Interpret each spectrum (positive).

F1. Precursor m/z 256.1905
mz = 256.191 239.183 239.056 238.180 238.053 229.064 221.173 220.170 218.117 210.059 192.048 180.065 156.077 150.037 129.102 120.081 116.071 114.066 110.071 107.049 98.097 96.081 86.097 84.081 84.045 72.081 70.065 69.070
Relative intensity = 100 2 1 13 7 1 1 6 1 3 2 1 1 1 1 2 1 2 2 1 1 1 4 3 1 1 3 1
ion = [precursor] - - [C14H24NO2+] - - - [C14H22NO+] - - - - - - - [C8H10N+] [C5H10NO2+] - - [C7H7O+] [C6H12N+] [C6H10N+] [C5H12N+] [C5H10N+] [C4H6NO+] [C4H10N+] [C4H8N+] [C5H9+]
Call: Ion C14H26NO3+, likely [M+H]+ of C14H25NO3; structure open. This scan alone may not settle the call. Retention 1.8 min.

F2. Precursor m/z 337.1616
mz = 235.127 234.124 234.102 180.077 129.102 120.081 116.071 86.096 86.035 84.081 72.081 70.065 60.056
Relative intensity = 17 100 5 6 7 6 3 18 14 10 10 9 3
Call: Reads as metal adduct ion. Retention 1.8 min.

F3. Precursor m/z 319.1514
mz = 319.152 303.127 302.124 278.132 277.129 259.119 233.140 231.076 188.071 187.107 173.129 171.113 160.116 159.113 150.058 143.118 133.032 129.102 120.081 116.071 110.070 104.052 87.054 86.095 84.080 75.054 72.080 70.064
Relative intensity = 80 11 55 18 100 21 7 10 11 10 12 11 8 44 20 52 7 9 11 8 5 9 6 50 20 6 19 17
ion = [precursor] - [C13H20NO7+] - [C12H21O7+] [C12H19O6+] [C11H21O5+] [C12H11N2O3+] [C11H10NO2+] [C8H15N2O3+] [C8H17N2O2+] [C8H15N2O2+] - [C7H15N2O2+] - [C7H15N2O+] - [C6H13N2O+] [C8H10N+] [C5H10NO2+] - - [C3H7N2O+] [C5H12N+] [C5H10N+] [C2H7N2O+] [C4H10N+] [C4H8N+]
Call: Ion formula probably C13H23N2O7+. The call may need more than this one scan. Retention 1.8 min.

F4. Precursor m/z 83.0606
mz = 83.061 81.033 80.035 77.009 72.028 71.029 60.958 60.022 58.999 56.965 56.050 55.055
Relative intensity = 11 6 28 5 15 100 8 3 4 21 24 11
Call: Neutral losses: HCN to 56.050. By mass alone: 56.050 C3H6N+, 55.055 C4H7+. Retention 1.8 min.

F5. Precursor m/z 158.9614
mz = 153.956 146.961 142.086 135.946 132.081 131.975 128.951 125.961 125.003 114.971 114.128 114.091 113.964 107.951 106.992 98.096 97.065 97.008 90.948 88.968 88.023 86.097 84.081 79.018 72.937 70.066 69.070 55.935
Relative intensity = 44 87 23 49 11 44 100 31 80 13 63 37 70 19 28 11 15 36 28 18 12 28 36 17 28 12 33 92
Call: Reads as inorganic or metal-containing ion. Retention 1.8 min.

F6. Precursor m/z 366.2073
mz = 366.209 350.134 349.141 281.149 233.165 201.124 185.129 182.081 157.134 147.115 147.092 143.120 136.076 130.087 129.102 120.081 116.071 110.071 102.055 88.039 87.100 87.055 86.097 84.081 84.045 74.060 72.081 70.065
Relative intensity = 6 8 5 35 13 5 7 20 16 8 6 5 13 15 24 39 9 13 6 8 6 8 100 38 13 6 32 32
ion = [precursor] - - - [C14H21N2O+] [C9H17N2O3+] [C9H17N2O2+] [C9H12NO3+] [C8H17N2O+] - [C9H11N2+] - [C8H10NO+] [C6H12NO2+] [C6H13N2O+] [C8H10N+] [C5H10NO2+] [C5H8N3+] [C4H8NO2+] [C3H6NO2+] - [C3H7N2O+] [C5H12N+] [C5H10N+] [C4H6NO+] [C3H8NO+] [C4H10N+] [C4H8N+]
Call: Ion formula probably C15H32N3O5S+. Another ion of the same compound would help confirm this. Retention 1.8 min.

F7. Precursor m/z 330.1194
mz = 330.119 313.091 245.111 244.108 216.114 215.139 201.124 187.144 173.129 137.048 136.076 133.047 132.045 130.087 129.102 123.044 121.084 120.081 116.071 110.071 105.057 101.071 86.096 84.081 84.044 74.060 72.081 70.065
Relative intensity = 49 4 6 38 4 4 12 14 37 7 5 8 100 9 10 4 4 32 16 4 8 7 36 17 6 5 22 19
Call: By mass alone: 120.081 C8H10N+, 116.071 C5H10NO2+, 101.071 C4H9N2O+, 86.096 C5H12N+, 84.081 C5H10N+, 84.044 C4H6NO+, 74.060 C3H8NO+, 72.081 C4H10N+, 70.065 C4H8N+. Candidate ion formulas, none certain: C11H22N3NaO5P+ (score 0.11, explains 100%). Retention 1.9 min.

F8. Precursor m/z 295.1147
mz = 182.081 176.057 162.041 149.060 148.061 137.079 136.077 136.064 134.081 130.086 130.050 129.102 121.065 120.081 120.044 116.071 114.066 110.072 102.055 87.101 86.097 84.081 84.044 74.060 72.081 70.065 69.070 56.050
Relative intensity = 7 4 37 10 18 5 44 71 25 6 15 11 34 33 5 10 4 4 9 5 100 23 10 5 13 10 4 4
ion = - [C7H6N5O+] [C6H4N5O+] - - - - - [C5H12NO3+] [C6H12NO2+] [C5H8NO3+] - - [C8H10N+] [C7H6NO+] [C5H10NO2+] [C4H8N3O+] [C5H8N3+] [C4H8NO2+] - [C5H12N+] [C5H10N+] [C4H6NO+] [C3H8NO+] [C4H10N+] [C4H8N+] - -
Call: Ion formula probably C11H15N6O4+. Retention 1.9 min.

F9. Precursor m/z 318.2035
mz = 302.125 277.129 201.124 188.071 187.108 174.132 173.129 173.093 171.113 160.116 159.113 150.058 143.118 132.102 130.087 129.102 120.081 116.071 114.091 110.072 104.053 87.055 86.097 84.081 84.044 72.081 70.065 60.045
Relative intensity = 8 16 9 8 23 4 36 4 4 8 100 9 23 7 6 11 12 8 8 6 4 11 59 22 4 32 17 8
ion = - - [C9H17N2O3+] - [C8H15N2O3+] - [C8H17N2O2+] [C7H13N2O3+] [C8H15N2O2+] - [C7H15N2O2+] - [C7H15N2O+] [C6H14NO2+] [C6H12NO2+] [C6H13N2O+] [C8H10N+] [C5H10NO2+] [C6H12NO+] [C5H8N3+] - [C3H7N2O+] [C5H12N+] [C5H10N+] - [C4H10N+] [C4H8N+] [C2H6NO+]
Call: [M+H]+ of C14H27N3O5; a weak lead is Ser-Val-Leu, CC(C)CC(NC(=O)C(NC(=O)C(N)CO)C(C)C)C(=O)O or something close to it. Retention 1.9 min.
Chance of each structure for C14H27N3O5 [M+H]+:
- Ser-Val-Ile, CCC(C)C(NC(=O)C(NC(=O)C(N)CO)C(C)C)C(=O)O, p=20%
- Ser-Val-Leu, CC(C)CC(NC(=O)C(NC(=O)C(N)CO)C(C)C)C(=O)O, p=15%
- Ser-Leu-Val, CC(C)CC(NC(=O)C(N)CO)C(=O)NC(C(=O)O)C(C)C, p=7%
- something else, p=58%

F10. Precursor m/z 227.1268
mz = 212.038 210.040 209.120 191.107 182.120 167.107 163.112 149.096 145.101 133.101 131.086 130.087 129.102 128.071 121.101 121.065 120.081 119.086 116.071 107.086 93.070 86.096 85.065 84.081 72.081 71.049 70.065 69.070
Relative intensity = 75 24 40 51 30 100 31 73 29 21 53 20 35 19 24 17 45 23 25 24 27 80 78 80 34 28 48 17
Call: Neutral losses: 2 H2O to 191.107, C2H4O2 to 167.107, CH2O2 + H2O to 163.112. By mass alone: 133.101 C10H13+, 121.101 C9H13+, 120.081 C8H10N+, 119.086 C9H11+, 107.086 C8H11+, 93.070 C7H9+, 86.096 C5H12N+, 84.081 C5H10N+, 72.081 C4H10N+, 70.065 C4H8N+, 69.070 C5H9+. Retention 1.9 min.

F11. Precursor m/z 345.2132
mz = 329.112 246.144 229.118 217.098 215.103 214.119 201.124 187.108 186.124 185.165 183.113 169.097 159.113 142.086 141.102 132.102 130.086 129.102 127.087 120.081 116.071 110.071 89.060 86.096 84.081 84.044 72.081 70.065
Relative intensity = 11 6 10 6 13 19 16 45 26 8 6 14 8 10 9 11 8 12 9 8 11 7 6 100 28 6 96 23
ion = - [C10H20N3O4+] [C10H17N2O4+] [C12H13N2O2+] [C9H15N2O4+] [C9H16N3O3+] [C9H17N2O3+] [C8H15N2O3+] [C8H16N3O2+] [C10H21N2O+] [C9H15N2O2+] [C8H13N2O2+] [C7H15N2O2+] [C7H12NO2+] [C7H13N2O+] [C6H14NO2+] [C6H12NO2+] [C6H13N2O+] [C6H11N2O+] [C8H10N+] [C5H10NO2+] [C5H8N3+] [C4H9O2+] [C5H12N+] [C5H10N+] [C4H6NO+] [C4H10N+] [C4H8N+]
Call: Ion C15H29N4O5+, likely [M+H]+ of C15H28N4O5; structure open. Retention 1.9 min.
Chance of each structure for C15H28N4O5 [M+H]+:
- Val-Asn-Ile, CCC(C)C(NC(=O)C(CC(N)=O)NC(=O)C(N)C(C)C)C(=O)O, p=19%
- Val-Asn-Leu, CC(C)CC(NC(=O)C(CC(N)=O)NC(=O)C(N)C(C)C)C(=O)O, p=5%
- something else, p=76%

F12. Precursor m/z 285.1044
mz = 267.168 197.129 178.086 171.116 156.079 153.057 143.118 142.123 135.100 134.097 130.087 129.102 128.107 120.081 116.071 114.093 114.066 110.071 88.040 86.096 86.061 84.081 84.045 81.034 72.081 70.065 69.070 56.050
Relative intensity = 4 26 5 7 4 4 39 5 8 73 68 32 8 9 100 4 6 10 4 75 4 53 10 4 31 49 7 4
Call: By mass alone: 134.097 C9H12N+, 120.081 C8H10N+, 116.071 C5H10NO2+, 86.096 C5H12N+, 84.081 C5H10N+, 84.045 C4H6NO+, 72.081 C4H10N+, 70.065 C4H8N+, 69.070 C5H9+. Retention 1.9 min.

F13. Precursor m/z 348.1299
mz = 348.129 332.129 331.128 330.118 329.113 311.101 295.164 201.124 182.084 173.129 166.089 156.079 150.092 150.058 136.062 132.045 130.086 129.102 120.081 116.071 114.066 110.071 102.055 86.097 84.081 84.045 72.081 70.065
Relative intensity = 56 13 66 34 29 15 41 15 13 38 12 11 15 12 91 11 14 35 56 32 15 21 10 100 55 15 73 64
ion = [precursor] - - [C13H22KN3NaO3+] - - [C13H24N2NaO4+] - - - - - [C9H12NO+] - - [C8H6NO+] [C6H12NO2+] [C6H13N2O+] [C8H10N+] [C5H10NO2+] [C4H8N3O+] [C5H8N3+] [C4H8NO2+] [C5H12N+] [C5H10N+] [C4H6NO+] [C4H10N+] [C4H8N+]
Call: Ion formula probably C13H24KN3NaO4+. Another ion of the same compound would help confirm this. Retention 1.9 min.

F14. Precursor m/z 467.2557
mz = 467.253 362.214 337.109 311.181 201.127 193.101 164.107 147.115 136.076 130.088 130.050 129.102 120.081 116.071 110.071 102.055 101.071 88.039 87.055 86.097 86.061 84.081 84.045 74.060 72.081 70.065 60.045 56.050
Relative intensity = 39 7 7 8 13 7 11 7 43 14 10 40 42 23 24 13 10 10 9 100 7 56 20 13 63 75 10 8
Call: By mass alone: 130.050 C5H8NO3+, 120.081 C8H10N+, 116.071 C5H10NO2+, 102.055 C4H8NO2+, 101.071 C4H9N2O+, 88.039 C3H6NO2+, 87.055 C3H7N2O+, 86.097 C5H12N+, 86.061 C4H8NO+, 84.081 C5H10N+, 84.045 C4H6NO+, 74.060 C3H8NO+, 72.081 C4H10N+, 70.065 C4H8N+, 60.045 C2H6NO+, 56.050 C3H6N+. Retention 1.9 min.

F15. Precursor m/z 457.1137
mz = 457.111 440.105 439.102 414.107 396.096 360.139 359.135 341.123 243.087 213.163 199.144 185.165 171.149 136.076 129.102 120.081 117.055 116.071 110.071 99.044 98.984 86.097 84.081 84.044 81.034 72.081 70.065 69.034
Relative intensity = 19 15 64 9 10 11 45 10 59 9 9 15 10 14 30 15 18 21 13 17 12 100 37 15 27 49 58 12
ion = [precursor] - [C17H20N4O8P+] [C16H21N3O8P+] [C16H19N3O7P+] - [C17H19N4O5+] - - - - - - [C8H10NO+] [C6H13N2O+] [C8H10N+] [C5H9O3+] [C5H10NO2+] [C5H8N3+] [C5H7O2+] - [C5H12N+] [C5H10N+] [C4H6NO+] [C5H5O+] [C4H10N+] [C4H8N+] [C4H5O+]
Call: [M+H]+ of C17H21N4O9P; best candidate, uncertain: flavin mononucleotide, Cc1cc2nc3c(O)nc(=O)nc-3n(CC(O)C(O)C(O)COP(=O)(O)O)c2cc1C. Retention 1.9 min.
Chance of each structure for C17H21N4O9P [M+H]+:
- flavin mononucleotide, Cc1cc2nc3c(O)nc(=O)nc-3n(CC(O)C(O)C(O)COP(=O)(O)O)c2cc1C, p=61%
- Cc1cc2nc3c(=O)[nH]c(=O)nc-3n(CC(O)C(OP(=O)(O)O)C(O)CO)c2cc1C, p=14%
- Cc1cc2nc3c(=O)[nH]c(=O)nc-3n(CC(O)C(O)C(CO)OP(=O)(O)O)c2cc1C, p=9%
- Cc1ccc2c(nc3c(=O)[nH]c(=O)nc-3n2CC(O)C(O)C(O)COP(=O)(O)O)c1C, p=6%
- Cc1cc2nc3c(=O)n(P(=O)(O)O)c(=O)nc-3n(CC(O)C(O)C(O)CO)c2cc1C, p=5%
- something else, p=5%

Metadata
Species: Mus musculus
Instrument: Q-Exactive
Study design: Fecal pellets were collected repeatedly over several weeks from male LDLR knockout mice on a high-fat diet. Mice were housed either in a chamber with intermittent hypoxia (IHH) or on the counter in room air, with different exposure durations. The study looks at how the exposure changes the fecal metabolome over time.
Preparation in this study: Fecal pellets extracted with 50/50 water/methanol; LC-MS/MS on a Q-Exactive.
Setting: On counter
Material: feces
Cage: 11
Medium: high-fat diet
Time: collection 1
Extract: 50/50 water/methanol
Latitude and longitude as deposited: 32.84 N, 117.26 W
Genotype: LDLR knockout
Dose: 4 weeks
Treatment: room air control
Study: Mouse Fecal Metabolites
MassIVE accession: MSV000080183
